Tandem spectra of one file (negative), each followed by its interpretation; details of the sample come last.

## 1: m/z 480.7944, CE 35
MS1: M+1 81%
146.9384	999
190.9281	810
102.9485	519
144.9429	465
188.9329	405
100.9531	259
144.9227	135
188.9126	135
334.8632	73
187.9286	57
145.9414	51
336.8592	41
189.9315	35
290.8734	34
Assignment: Reads as inorganic or metal-containing ion. RT 0.1 min.

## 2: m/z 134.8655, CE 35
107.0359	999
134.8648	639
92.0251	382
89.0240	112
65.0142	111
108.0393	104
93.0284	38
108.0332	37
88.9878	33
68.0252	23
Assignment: Unassigned. RT 0.3 min.

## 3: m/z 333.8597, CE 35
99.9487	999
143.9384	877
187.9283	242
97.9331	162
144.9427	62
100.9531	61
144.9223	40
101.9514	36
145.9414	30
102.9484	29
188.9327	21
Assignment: Reads as inorganic or metal-containing ion. RT 0.1 min.

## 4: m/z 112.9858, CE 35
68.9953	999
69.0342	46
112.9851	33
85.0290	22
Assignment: [M-H]- of C2HF3O2; a weak lead is Trifluoroacetic acid, O=C(O)C(F)(F)F or something close to it. Likely class: Carboxylic acids and derivatives. The spectrum may be mixed. RT 0.3 min.
Ranked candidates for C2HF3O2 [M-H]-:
  Trifluoroacetic acid, O=C(O)C(F)(F)F, p=0.49
  something else, p=0.51
Annotated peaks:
  m/z 112.9851 C2F3O2- precursor
  m/z 68.9953 CF3-

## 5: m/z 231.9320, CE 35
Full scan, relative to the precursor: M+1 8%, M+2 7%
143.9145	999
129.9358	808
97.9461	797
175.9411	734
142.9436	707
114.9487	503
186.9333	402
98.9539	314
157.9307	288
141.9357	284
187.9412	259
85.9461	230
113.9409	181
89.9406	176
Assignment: Reads as inorganic or metal-containing ion. RT 0.1 min.

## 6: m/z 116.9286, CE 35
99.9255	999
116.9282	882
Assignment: Reads as inorganic or metal-containing ion. This scan alone may not settle the call. RT 0.7 min.

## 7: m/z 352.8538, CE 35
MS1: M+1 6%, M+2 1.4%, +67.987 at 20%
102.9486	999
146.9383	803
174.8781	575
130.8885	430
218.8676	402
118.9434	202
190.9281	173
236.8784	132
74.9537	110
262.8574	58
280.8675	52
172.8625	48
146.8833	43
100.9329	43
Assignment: Reads as inorganic or metal-containing ion. RT 0.5 min.

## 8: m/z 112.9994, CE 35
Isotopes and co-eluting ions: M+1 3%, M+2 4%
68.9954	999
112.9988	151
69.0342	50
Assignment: Composition C3HN2O3-; not identified further. Much of the strong signal is not assigned to this ion. RT 0.2 min.

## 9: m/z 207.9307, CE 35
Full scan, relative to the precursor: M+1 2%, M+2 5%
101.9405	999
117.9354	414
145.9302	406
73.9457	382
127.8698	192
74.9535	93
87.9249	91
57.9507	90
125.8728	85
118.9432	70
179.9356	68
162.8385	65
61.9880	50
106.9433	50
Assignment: Reads as inorganic or metal-containing ion. RT 0.6 min.

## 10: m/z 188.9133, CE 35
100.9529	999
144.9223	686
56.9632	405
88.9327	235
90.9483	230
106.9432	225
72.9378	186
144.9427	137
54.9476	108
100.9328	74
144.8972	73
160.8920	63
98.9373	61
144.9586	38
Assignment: Reads as inorganic or metal-containing ion. RT 0.2 min.

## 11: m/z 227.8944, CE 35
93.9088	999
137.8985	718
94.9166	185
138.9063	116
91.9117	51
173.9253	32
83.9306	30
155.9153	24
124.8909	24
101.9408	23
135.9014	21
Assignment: Reads as inorganic or metal-containing ion. RT 0.5 min.

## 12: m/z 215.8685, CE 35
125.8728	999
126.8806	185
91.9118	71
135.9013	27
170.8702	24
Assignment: Reads as inorganic or metal-containing ion. RT 0.5 min.

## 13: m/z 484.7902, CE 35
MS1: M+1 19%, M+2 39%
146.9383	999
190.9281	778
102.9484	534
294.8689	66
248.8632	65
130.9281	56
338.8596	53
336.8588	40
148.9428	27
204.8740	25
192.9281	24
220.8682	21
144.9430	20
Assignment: Reads as inorganic or metal-containing ion. RT 0.1 min.

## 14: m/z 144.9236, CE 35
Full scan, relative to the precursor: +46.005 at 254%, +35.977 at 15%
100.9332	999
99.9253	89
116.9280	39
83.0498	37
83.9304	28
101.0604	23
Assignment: Reads as inorganic or metal-containing ion. RT 0.7 min.

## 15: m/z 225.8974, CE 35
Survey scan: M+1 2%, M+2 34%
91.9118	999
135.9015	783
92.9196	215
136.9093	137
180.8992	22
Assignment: Reads as inorganic or metal-containing ion. RT 0.4 min.

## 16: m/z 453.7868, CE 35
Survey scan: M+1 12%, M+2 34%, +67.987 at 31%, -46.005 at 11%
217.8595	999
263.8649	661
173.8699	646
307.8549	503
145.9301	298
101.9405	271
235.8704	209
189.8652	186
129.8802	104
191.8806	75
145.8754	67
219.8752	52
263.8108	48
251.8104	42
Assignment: Reads as inorganic or metal-containing ion. RT 0.2 min.

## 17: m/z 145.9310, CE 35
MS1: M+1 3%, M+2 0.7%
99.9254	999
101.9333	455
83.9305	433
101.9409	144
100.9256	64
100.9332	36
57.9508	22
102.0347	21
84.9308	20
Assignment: Reads as inorganic or metal-containing ion. RT 0.6 min.

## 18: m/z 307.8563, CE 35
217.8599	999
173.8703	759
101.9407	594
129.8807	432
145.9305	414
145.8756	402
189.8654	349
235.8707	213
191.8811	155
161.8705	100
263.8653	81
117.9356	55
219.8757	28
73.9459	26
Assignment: Reads as inorganic or metal-containing ion. RT 0.2 min.

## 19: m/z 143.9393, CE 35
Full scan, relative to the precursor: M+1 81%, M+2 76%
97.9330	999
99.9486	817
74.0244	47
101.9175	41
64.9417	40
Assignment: Reads as inorganic or metal-containing ion. This scan alone may not settle the call. RT 0.1 min.

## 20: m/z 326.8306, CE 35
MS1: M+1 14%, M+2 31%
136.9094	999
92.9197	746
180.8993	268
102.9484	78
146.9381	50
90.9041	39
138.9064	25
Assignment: Reads as inorganic or metal-containing ion. RT 0.1 min.

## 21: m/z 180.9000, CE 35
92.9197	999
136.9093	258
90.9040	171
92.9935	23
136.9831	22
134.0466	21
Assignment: Reads as inorganic or metal-containing ion. RT 0.1 min.

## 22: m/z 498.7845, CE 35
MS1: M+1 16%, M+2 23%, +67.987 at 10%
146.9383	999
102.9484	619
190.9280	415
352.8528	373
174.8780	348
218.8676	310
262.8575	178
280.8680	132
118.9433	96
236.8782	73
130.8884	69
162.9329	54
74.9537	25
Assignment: Reads as inorganic or metal-containing ion. RT 0.2 min.

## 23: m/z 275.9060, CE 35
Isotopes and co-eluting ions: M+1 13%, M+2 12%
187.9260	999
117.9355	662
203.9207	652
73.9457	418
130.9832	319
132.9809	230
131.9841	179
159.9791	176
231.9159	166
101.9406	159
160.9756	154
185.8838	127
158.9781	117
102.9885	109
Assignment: Reads as inorganic or metal-containing ion. RT 0.8 min.

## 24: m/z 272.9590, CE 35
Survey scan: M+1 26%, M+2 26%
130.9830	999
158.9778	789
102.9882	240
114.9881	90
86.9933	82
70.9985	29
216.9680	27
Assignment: Reads as inorganic or metal-containing ion. RT 0.8 min.

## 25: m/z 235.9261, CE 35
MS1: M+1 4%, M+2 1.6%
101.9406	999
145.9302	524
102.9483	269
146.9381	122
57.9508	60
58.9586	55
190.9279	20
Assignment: Reads as inorganic or metal-containing ion. RT 0.6 min.

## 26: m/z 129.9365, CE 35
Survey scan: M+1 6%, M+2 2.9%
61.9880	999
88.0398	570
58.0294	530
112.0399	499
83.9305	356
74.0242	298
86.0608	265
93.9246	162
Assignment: Mass differences fit CH2O2 to 83.9305. RT 0.6 min.

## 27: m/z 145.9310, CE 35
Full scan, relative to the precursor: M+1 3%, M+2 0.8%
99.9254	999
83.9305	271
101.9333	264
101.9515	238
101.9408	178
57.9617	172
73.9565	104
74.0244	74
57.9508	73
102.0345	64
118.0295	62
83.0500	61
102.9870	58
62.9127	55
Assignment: Reads as inorganic or metal-containing ion. RT 0.3 min.

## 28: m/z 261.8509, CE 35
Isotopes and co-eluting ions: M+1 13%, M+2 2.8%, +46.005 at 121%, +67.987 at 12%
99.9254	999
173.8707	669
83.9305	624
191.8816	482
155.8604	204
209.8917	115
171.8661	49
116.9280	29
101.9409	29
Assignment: Reads as inorganic or metal-containing ion. RT 0.7 min.

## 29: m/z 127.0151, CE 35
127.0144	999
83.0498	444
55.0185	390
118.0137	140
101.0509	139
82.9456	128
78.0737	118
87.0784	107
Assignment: Ion C4H3N2O3-, likely [M-H]- of C4H4N2O3; structure open. The spectrum may be mixed. RT 0.3 min.

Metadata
Organism or sample type: Homo sapiens
Instrument: Thermo Orbitrap Fusion Lumos Tribrid
Clinical group: leukemia
Method: reversed-phase negative mode
Material: pre-infusion CD19 CAR-T cells
Run details: outcome: Long term responders; sample source: CAR-T cells
Project: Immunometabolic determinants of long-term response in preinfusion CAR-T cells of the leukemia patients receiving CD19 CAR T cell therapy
